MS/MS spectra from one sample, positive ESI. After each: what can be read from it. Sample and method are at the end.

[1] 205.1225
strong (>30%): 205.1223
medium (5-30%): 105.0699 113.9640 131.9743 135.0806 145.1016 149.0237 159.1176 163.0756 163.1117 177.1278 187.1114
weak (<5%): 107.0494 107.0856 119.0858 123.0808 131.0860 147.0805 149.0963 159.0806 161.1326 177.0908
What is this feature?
Composition C13H17O2+; not identified further. (p = 1.00). RT 511 s.
Peak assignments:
105.0699 C8H9+
107.0494 C7H7O+ (C6H10O lost)
107.0856 C8H11+ (C5H6O2 lost)
119.0858 C9H11+ (C4H6O2 lost)
123.0808 C8H11O+ (C5H6O lost)
131.0860 C10H11+ (C3H6O2 lost)
135.0806 C9H11O+ (C4H6O lost)
145.1016 C11H13+ (C2H4O2 lost)
147.0805 C10H11O+ (C3H6O lost)
149.0963 C10H13O+ (C3H4O lost)
159.0806 C11H11O+ (C2H6O lost)
159.1176 C12H15+ (CH2O2 lost)
161.1326 C12H17+ (CO2 lost)
163.0756 C10H11O2+ (C3H6 lost)
163.1117 C11H15O+ (C2H2O lost)
177.0908 C11H13O2+ (C2H4 lost)
177.1278 C12H17O+ (CO lost)
187.1114 C13H15O+ (H2O lost)
205.1223 precursor

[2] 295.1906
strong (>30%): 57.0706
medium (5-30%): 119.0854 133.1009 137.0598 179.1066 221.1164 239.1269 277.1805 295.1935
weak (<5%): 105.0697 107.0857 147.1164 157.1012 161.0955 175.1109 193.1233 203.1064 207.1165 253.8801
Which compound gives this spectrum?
Tentatively CC(C)(C)C1=CC(O)(CCC(=O)O)C=C(C(C)(C)C)C1=O or a related isomer (C17H26O4, [M+H]+). (p = 0.58). RT 512 s.
Candidates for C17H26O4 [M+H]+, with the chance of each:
CC(C)(C)C1=CC(O)(CCC(=O)O)C=C(C(C)(C)C)C1=O (0.25)
other (0.75)
Peak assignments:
57.0706 C4H9+
119.0854 C9H11+
133.1009 C10H13+
137.0598 C8H9O2+
179.1066 C11H15O2+
277.1805 C17H25O3+ (H2O lost)
295.1935 precursor

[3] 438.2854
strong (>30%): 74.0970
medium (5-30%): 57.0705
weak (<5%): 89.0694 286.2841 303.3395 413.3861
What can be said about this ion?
Best ion formula, uncertain: C24H40NO6+. A better scan would help confirm this. (p = 0.72). RT 513 s.
Peak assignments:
57.0705 C4H9+
74.0970 C4H12N+

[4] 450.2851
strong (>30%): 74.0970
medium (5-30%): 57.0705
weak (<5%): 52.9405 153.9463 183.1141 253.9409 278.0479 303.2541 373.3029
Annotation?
Best ion formula, uncertain: C25H40NO6+. A better scan would help confirm this. (p = 0.70). RT 513 s.
Peak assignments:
57.0705 C4H9+
74.0970 C4H12N+

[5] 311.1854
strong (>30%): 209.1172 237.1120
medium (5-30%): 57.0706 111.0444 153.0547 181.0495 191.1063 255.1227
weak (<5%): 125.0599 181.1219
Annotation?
Likely formula C17H26O5 ([M+H]+, ion C17H27O5+). (p = 0.88). RT 515 s.
Peak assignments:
57.0706 C4H9+
111.0444 C6H7O2+
153.0547 C8H9O3+
181.0495 C9H9O4+
191.1063 C12H15O2+
209.1172 C12H17O3+
237.1120 C13H17O4+ (C4H10O lost)
255.1227 C13H19O5+ (C4H8 lost)

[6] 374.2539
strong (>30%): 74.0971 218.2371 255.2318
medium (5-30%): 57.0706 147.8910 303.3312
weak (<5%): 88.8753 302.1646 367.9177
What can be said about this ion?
Best ion formula, uncertain: C19H36NO6+. (p = 0.82). RT 516 s.
Peak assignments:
57.0706 C4H9+
74.0971 C4H12N+
255.2318 C16H31O2+

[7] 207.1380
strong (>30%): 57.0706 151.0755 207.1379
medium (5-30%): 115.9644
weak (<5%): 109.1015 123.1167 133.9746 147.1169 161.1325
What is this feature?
Likely formula C13H18O2 ([M+H]+, ion C13H19O2+). (p = 0.76). RT 517 s.
Peak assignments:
57.0706 C4H9+
151.0755 C9H11O2+ (C4H8 lost)
207.1379 precursor

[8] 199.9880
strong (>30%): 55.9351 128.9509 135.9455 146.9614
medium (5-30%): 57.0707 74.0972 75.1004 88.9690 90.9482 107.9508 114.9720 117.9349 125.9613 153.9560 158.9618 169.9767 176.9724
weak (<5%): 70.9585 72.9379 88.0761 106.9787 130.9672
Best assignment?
Likely inorganic or metal-containing ion. (p = 0.80). RT 517 s.

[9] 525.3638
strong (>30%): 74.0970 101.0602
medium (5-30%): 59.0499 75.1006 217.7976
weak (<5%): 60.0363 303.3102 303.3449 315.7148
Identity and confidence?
By mass alone: 101.0602 C5H9O2+, 74.0970 C4H12N+. No formula scored well. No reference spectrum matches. RT 520 s.

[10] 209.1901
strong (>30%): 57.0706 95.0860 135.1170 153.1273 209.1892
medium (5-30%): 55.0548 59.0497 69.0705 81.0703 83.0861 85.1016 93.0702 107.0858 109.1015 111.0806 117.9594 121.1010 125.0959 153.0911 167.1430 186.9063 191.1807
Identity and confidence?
Composition C14H25O+; not identified further. (p = 1.00). RT 521 s.
Candidates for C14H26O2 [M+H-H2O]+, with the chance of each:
2,4,7,9-Tetramethyl-5-decyne-4,7-diol, CC(C)CC(C)(O)C#CC(C)(O)CC(C)C (0.30)
other (0.70)
Peak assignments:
55.0548 C4H7+
57.0706 C4H9+
59.0497 C3H7O+
69.0705 C5H9+
81.0703 C6H9+
83.0861 C6H11+
85.1016 C6H13+
93.0702 C7H9+
95.0860 C7H11+
107.0858 C8H11+
109.1015 C8H13+
111.0806 C7H11O+ (C7H14 lost)
121.1010 C9H13+ (C5H12O lost)
125.0959 C8H13O+ (C6H12 lost)
135.1170 C10H15+ (C4H10O lost)
153.1273 C10H17O+ (C4H8 lost)
167.1430 C11H19O+ (C3H6 lost)
191.1807 C14H23+ (H2O lost)
209.1892 precursor

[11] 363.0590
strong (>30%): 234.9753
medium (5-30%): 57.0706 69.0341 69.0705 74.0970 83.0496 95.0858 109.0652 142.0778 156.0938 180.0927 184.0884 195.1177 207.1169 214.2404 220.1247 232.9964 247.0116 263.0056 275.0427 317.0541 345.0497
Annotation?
Likely formula C18H19BrO3 ([M+H]+, ion C18H20BrO3+). (p = 0.79). RT 523 s.
Peak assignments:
57.0706 C4H9+
69.0341 C4H5O+
69.0705 C5H9+
83.0496 C5H7O+
95.0858 C7H11+
109.0652 C7H9O+
195.1177 C15H15+
207.1169 C16H15+
220.1247 C17H16+•
232.9964 C12H10Br+
234.9753 C11H8BrO+
247.0116 C13H12Br+
275.0427 C15H16Br+ (C3H4O3 lost)
317.0541 C17H18BrO+ (CH2O2 lost)
345.0497 C18H18BrO2+ (H2O lost)

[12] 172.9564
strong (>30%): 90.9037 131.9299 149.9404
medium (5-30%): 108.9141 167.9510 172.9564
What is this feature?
Likely inorganic or metal-containing ion. (p = 0.80). RT 524 s.

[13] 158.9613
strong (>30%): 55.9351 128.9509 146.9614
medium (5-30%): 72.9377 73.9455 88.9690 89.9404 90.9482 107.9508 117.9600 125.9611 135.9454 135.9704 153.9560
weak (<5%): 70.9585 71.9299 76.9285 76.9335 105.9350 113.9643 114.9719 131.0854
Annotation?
Likely inorganic or metal-containing ion. (p = 0.80). RT 525 s.

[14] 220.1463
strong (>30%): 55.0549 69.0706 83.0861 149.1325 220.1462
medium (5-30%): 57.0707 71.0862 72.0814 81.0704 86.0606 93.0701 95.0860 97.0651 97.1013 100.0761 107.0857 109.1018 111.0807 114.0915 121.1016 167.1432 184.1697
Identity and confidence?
Neutral losses: HCl to 184.1697. By mass alone: 167.1432 C11H19O+, 149.1325 C11H17+, 121.1016 C9H13+, 114.0915 C6H12NO+, 111.0807 C7H11O+, 109.1018 C8H13+, 107.0857 C8H11+, 100.0761 C5H10NO+, 97.1013 C7H13+, 97.0651 C6H9O+, 95.0860 C7H11+, 93.0701 C7H9+, 86.0606 C4H8NO+, 83.0861 C6H11+, 81.0704 C6H9+, 72.0814 C4H10N+. No formula scored well. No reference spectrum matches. RT 526 s.

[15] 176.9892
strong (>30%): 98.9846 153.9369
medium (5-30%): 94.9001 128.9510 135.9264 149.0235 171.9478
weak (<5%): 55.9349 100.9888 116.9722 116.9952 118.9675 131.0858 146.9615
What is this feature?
Likely inorganic or metal-containing ion. (p = 0.80). RT 526 s.

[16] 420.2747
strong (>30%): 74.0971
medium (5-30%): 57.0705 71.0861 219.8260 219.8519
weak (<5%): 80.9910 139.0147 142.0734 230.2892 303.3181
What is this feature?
Best ion formula, uncertain: C24H38NO5+. A better scan would help confirm this. (p = 0.78). RT 529 s.
Peak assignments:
57.0705 C4H9+
71.0861 C5H11+
74.0971 C4H12N+

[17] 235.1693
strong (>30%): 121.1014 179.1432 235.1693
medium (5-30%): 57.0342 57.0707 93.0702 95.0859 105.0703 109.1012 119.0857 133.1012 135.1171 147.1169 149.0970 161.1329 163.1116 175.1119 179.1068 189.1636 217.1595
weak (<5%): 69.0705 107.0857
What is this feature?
Likely formula C15H22O2 ([M+H]+, ion C15H23O2+). (p = 0.88). RT 532 s.
Peak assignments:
57.0342 C3H5O+
57.0707 C4H9+
69.0705 C5H9+
93.0702 C7H9+
95.0859 C7H11+
105.0703 C8H9+
107.0857 C8H11+
109.1012 C8H13+
119.0857 C9H11+
121.1014 C9H13+
133.1012 C10H13+
135.1171 C10H15+
147.1169 C11H15+ (C4H8O2 lost)
149.0970 C10H13O+ (C5H10O lost)
161.1329 C12H17+ (C3H6O2 lost)
163.1116 C11H15O+ (C4H8O lost)
175.1119 C12H15O+ (C3H8O lost)
179.1068 C11H15O2+ (C4H8 lost)
179.1432 C12H19O+ (C3H4O lost)
189.1636 C14H21+ (CH2O2 lost)
217.1595 C15H21O+ (H2O lost)
235.1693 precursor

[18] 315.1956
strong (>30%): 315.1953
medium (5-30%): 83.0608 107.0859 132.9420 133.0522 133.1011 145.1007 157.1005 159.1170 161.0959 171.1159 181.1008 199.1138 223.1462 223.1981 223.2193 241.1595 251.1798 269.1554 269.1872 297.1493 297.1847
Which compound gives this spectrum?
Composition C20H27O3+; not identified further. RT 532 s.

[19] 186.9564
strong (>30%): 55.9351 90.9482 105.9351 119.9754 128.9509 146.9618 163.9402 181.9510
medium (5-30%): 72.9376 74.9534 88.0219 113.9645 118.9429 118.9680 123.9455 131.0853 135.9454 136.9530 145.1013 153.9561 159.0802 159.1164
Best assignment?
Likely inorganic or metal-containing ion. (p = 0.80). RT 532 s.

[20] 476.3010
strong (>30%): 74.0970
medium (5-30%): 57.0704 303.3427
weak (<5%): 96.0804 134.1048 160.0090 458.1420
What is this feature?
Candidate ion formulas, none certain: C27H42NO6+, score 0.64. If C27H42NO6+: assigned ions: 74.0970 C4H12N+, 57.0704 C4H9+. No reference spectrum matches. RT 533 s.

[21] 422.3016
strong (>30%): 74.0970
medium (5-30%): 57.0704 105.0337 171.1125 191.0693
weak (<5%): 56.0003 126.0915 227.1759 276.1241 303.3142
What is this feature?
Candidate ion formulas, none certain: C23H40N3O4+, score 0.86. The first would be C23H39N3O4 as [M+H]+. If C23H40N3O4+: peaks explained: 171.1125 C8H15N2O2+, 126.0915 C7H12NO+, 105.0337 C7H5O+, 74.0970 C4H12N+, 57.0704 C4H9+. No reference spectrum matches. RT 535 s.

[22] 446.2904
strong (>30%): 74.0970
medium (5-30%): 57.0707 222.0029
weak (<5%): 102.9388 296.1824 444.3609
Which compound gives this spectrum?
Best ion formula, uncertain: C26H40NO5+. This ion alone may not settle the call. (p = 0.82). RT 535 s.
Peak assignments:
57.0707 C4H9+
74.0970 C4H12N+

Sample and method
Source given for the study: environmental samples
Acquired on: Q Exactive
Material: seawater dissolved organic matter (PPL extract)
Setting: shipboard incubation experiment
Method: LC-MS/MS positive mode, Q Exactive
Project: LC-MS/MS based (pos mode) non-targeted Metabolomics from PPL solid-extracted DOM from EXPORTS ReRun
Keywords: dom, EXPORTS, Marine Metabolomics
MassIVE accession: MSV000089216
